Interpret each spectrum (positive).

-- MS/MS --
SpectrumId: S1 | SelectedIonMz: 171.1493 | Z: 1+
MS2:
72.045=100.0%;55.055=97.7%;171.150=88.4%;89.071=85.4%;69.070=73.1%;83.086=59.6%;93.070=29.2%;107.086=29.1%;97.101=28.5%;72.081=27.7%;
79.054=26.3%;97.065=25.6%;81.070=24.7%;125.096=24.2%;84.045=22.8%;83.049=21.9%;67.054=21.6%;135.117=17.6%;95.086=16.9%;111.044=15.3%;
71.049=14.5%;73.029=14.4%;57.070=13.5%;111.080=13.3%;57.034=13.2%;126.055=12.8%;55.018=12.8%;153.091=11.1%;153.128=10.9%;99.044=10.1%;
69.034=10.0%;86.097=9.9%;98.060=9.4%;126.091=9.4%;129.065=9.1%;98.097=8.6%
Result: C9H19N2O+; most likely C9H18N2O as [M+H]+. No structure assigned. Eluted at 5 s.
Possible structures for C9H18N2O [M+H]+ (probability): 3-Cyclohexyl-1,1-dimethylurea, CN(C)C(=O)NC1CCCCC1 (24%); other (76%)

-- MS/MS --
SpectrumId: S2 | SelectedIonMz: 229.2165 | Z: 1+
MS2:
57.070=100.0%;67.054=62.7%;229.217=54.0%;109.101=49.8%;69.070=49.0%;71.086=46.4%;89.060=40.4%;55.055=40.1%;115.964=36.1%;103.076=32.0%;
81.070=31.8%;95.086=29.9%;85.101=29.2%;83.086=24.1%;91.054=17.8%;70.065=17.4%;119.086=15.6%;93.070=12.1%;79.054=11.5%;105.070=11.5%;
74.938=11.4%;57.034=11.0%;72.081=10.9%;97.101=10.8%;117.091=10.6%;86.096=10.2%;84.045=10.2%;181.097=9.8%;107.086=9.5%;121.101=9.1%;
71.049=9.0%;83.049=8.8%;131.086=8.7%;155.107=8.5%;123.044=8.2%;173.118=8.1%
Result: By mass alone: 71.086 C5H11+, 69.070 C5H9+, 57.070 C4H9+. Eluted at 6 s.

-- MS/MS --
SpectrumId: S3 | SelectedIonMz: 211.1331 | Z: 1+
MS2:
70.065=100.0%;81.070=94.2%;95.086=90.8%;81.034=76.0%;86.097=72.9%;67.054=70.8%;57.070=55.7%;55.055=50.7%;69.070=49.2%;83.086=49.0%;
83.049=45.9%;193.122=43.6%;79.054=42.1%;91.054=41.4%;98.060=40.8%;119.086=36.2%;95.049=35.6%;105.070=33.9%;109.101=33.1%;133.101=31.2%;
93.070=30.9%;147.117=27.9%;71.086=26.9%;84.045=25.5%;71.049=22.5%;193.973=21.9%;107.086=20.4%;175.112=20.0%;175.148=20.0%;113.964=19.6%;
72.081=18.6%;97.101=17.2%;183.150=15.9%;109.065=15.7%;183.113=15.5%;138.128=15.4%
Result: Losses from the precursor: H2O to 193.122, 2 H2O to 175.112, CH2O2 + H2O to 147.117. By mass alone: 95.086 C7H11+, 81.070 C6H9+, 81.034 C5H5O+. Eluted at 6 s.

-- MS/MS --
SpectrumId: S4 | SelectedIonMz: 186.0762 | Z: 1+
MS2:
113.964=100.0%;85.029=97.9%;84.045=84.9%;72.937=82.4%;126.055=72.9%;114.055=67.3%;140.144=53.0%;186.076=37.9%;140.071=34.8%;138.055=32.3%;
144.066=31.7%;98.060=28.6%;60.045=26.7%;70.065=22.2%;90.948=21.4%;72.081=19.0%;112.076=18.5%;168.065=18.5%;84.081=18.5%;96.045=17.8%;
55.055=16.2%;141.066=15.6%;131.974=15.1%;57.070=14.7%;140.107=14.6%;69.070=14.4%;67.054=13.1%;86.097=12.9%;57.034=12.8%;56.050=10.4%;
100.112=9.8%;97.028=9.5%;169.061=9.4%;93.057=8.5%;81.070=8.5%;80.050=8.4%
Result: Fragment formulas: 126.055 C6H8NO2+, 85.029 C4H5O2+, 84.045 C4H6NO+. Ion formula C8H12NO4+; adduct and structure open. Eluted at 6 s.

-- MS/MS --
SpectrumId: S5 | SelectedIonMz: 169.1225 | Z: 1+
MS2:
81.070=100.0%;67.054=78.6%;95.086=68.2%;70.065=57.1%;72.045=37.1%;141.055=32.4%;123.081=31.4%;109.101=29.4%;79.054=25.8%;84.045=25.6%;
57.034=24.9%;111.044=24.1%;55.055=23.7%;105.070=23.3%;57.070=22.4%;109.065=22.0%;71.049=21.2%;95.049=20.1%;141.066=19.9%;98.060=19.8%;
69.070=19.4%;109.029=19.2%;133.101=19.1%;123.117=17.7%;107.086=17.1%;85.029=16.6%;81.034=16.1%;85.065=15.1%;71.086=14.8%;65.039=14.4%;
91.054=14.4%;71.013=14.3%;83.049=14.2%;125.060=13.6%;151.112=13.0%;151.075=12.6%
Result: Losses from the precursor: 2 H2O to 133.101, CH2O2 to 123.117, C2H6O to 123.081, C2H4O2 to 109.101. By mass alone: 95.086 C7H11+, 81.070 C6H9+, 67.054 C5H7+. Eluted at 7 s.

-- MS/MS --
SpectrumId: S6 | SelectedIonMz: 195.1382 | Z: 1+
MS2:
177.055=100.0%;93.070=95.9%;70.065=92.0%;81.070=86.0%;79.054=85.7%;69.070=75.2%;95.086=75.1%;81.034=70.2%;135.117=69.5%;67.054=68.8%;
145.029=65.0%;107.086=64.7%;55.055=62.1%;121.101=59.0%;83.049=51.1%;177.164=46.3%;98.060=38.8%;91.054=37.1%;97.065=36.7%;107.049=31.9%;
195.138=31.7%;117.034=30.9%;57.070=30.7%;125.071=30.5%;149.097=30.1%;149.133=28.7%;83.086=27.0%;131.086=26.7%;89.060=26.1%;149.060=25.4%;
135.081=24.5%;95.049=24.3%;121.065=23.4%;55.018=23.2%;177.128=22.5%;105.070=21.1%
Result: Losses from the precursor: H2O to 177.128, CH2O2 to 149.133, C2H6O to 149.097, C2H4O2 to 135.117. By mass alone: 93.070 C7H9+, 81.070 C6H9+, 79.054 C6H7+. Eluted at 8 s.

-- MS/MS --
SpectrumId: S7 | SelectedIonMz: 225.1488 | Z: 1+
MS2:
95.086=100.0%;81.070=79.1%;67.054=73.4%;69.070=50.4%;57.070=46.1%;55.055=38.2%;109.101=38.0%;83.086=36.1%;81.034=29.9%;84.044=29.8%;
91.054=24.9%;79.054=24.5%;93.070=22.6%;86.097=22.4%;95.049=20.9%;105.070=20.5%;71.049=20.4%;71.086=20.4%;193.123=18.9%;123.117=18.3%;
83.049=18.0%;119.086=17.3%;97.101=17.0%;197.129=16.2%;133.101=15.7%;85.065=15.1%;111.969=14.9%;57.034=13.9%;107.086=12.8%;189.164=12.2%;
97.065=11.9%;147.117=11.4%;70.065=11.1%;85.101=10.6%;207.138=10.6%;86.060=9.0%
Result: Losses from the precursor: H2O to 207.138, CH4O to 193.123. By mass alone: 95.086 C7H11+, 81.070 C6H9+, 67.054 C5H7+. Eluted at 8 s.

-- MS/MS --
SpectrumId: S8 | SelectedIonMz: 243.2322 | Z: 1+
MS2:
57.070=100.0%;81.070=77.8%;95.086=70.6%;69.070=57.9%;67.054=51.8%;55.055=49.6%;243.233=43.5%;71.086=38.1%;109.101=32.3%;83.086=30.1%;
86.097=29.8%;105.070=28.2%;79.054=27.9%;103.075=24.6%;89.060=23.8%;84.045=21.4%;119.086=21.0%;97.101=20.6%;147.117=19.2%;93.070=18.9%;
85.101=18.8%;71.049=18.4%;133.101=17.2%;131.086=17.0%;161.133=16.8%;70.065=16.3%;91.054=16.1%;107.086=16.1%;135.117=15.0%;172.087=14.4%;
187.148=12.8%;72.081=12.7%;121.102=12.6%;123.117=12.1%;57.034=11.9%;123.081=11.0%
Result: By mass alone: 69.070 C5H9+, 57.070 C4H9+, 55.055 C4H7+. Eluted at 8 s.

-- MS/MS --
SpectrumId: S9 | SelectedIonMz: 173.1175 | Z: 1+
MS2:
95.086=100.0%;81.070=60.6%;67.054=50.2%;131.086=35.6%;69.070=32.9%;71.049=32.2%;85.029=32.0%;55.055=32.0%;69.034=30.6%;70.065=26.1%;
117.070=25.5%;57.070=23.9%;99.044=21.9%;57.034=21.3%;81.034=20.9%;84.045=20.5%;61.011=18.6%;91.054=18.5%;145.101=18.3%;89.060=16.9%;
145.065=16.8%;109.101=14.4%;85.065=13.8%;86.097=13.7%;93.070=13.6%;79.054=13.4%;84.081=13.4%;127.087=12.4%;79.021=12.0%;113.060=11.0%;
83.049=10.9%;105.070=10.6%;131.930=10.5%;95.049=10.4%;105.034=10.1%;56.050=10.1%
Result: Losses from the precursor: CH2O2 + H2O to 109.101. By mass alone: 95.086 C7H11+, 81.070 C6H9+, 67.054 C5H7+. Eluted at 9 s.

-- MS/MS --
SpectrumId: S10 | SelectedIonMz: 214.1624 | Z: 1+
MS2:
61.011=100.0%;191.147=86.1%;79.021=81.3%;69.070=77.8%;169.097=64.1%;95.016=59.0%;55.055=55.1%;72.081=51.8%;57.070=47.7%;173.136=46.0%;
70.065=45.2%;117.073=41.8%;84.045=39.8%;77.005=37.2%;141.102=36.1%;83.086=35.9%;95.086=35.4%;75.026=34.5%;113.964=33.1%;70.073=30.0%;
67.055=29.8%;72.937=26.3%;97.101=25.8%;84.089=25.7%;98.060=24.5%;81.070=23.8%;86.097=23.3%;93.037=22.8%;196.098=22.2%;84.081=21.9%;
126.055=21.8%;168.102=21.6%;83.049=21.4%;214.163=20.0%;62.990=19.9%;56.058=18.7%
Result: Ion formula probably C12H24NS+. This spectrum alone may not be enough to confirm it. Eluted at 9 s.

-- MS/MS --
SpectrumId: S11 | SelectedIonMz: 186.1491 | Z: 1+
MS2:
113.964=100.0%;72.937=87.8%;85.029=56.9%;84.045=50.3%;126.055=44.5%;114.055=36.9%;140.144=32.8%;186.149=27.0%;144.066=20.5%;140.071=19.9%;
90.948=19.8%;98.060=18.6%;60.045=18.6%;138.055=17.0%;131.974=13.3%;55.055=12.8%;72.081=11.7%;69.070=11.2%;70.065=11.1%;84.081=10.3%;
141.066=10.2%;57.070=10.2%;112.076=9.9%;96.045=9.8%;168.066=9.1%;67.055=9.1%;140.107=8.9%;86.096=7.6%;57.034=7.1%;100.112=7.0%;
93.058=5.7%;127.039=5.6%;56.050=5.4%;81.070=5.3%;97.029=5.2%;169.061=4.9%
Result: Ion formula probably C10H20NO2+. Eluted at 9 s.

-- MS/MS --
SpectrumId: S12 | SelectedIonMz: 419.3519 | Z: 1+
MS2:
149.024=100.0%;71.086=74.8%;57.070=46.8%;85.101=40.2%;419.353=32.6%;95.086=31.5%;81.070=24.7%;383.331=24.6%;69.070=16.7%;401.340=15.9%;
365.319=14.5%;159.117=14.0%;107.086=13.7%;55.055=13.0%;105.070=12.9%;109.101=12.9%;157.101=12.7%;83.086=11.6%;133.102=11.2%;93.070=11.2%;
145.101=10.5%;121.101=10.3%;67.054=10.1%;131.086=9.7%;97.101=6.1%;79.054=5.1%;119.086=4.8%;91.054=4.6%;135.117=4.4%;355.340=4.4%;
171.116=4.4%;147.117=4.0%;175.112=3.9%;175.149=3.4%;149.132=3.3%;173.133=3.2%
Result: Fragment formulas: 71.086 C5H11+, 57.070 C4H9+. C27H47O3+; most likely C27H46O3 as [M+H]+. No structure assigned. Likely class: Steroids and steroid derivatives. Eluted at 9 s.
Possible structures for C27H46O3 [M+H]+ (probability): 7alpha,25-dihydroxycholesterol, CC(CCCC(C)(C)O)C1CCC2C3C(O)C=C4CC(O)CCC4(C)C3CCC12C (25%); CC(C)CCCC(C)C1CCC2C3CC(=O)C4CC(O)C(O)CC4(C)C3CCC12C (8%); CC(C)CCCC(C)C1CCC2C3CC4OC45C(O)C(O)CCC5(C)C3CCC12C (7%); CC(C)CCCC(C)C1CCC2C3C(O)C=C4CC(O)C(O)CC4(C)C3CCC12C (6%); CC(C)CCCC(C)C1CCC2C3CC(=O)C4C(O)C(O)CCC4(C)C3CCC12C (5%); other (49%)

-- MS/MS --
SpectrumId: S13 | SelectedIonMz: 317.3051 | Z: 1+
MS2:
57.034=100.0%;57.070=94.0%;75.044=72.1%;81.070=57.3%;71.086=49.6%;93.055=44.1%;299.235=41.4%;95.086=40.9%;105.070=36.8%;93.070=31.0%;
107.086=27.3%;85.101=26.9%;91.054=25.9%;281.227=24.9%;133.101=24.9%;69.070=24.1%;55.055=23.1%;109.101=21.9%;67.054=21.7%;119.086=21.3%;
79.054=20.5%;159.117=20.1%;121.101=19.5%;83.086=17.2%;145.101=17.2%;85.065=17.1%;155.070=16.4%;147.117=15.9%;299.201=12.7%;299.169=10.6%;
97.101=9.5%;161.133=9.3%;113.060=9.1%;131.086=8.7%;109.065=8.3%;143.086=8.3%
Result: Ion formula probably C19H41O3+. This spectrum alone may not be enough to confirm it. Eluted at 10 s.

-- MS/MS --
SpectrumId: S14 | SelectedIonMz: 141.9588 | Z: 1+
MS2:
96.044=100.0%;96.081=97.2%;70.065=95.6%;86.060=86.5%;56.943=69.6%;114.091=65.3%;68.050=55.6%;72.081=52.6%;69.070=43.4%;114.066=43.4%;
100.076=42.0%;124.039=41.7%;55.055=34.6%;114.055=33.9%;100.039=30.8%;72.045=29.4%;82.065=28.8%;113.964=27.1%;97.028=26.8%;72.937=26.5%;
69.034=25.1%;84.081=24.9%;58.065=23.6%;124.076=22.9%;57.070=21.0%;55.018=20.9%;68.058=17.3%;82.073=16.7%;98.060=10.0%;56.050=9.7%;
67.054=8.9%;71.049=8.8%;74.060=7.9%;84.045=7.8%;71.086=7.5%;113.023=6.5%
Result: Likely iron adduct ion: FeC3H4NO2+. A better scan would help confirm this. Eluted at 10 s.

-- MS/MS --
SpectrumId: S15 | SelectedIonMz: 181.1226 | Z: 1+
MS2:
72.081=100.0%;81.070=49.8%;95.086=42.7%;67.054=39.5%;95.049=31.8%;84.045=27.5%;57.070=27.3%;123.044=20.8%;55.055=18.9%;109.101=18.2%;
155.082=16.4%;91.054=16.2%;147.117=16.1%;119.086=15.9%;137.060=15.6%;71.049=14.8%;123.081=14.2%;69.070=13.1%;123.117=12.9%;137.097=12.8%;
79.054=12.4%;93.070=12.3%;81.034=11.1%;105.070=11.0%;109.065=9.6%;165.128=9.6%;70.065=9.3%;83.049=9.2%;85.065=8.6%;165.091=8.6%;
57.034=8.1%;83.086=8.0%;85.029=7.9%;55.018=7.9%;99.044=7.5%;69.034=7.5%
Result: Main product ions: 95.086 C7H11+, 81.070 C6H9+. Ion formula probably C11H17O2+. Eluted at 10 s.

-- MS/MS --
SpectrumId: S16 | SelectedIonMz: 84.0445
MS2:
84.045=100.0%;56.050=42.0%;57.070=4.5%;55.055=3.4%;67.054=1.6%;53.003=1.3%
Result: C4H6NO+; most likely C4H5NO as [M+H]+. No structure assigned. Eluted at 10 s.

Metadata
Sample origin: Mus musculus
Acquired on: Q Exactive
Study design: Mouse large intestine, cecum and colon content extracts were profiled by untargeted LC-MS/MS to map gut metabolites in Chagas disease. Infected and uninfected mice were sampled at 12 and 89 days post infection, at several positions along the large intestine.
Run details: treatment: Trypanosoma cruzi infection; material: large intestine tissue; setting: 2.5 cm from anus; health: Chagas disease; time: 12 days post infection; method: reverse phase C8, positive ESI, Q Exactive Plus, ddMS2
Title: Mice GIMap Large-Intestine Positive
